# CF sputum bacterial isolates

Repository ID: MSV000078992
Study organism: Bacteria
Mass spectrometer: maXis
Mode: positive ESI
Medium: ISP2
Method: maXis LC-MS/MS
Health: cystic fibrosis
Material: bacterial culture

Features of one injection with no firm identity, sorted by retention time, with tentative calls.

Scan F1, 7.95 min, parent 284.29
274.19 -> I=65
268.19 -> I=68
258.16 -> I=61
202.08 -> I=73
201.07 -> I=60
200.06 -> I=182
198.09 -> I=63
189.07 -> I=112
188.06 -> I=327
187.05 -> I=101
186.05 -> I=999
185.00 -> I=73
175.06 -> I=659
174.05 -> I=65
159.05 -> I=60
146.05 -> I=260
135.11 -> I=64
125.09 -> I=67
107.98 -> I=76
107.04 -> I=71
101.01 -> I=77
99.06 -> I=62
Ion formula probably C18H38NO+.

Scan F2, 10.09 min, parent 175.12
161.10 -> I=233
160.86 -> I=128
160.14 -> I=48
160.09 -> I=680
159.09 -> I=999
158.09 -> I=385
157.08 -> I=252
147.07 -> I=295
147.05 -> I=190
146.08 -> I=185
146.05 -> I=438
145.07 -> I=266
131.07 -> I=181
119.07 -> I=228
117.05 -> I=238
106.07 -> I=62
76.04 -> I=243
Ion formula probably C11H15N2+. This scan alone may not settle the call.

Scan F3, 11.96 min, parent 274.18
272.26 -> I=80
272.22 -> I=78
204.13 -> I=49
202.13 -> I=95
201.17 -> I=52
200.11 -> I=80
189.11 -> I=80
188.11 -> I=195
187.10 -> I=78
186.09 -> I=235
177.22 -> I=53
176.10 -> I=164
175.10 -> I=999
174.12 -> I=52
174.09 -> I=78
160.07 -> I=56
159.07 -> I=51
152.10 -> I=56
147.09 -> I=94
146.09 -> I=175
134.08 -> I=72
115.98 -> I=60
Ion formula probably C17H24NO2+.
